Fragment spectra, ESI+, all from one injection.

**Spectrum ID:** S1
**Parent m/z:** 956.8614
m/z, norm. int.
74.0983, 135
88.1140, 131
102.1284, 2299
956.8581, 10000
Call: Tentative composition C61H114NO6+. This scan alone may not settle the call. Elutes at 616 s.

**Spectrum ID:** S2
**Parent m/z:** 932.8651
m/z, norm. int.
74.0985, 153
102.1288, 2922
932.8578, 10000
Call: Tentative composition C59H114NO6+. This scan alone may not settle the call. Elutes at 623 s.

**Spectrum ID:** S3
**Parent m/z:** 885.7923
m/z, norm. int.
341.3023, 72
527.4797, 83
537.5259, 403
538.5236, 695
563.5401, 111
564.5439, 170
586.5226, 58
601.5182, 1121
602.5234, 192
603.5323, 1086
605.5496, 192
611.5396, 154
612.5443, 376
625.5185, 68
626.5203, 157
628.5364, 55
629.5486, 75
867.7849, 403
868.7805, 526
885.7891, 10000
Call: C57H105O6+; most likely C57H104O6 as [M+H]+. No structure assigned. Elutes at 642 s.
Peak formulas, by exact mass: 885.7891 = C57H105O6+ precursor; 629.5486 = C41H73O4+; 612.5443 = C41H72O3+•; 611.5396 = C41H71O3+; 605.5496 = C39H73O4+; 603.5323 = C39H71O4+; 601.5182 = C39H69O4+; 563.5401 = C37H71O3+; 527.4797 = C36H63O2+

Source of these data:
Organism or sample type: Mus musculus
Study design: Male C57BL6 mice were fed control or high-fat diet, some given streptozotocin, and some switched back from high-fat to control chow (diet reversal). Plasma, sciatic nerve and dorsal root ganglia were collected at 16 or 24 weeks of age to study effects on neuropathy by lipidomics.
Strain: C57BL/6
Time: 24 weeks of age
Material: sciatic nerve
Treatment: high-fat diet plus streptozotocin
Study: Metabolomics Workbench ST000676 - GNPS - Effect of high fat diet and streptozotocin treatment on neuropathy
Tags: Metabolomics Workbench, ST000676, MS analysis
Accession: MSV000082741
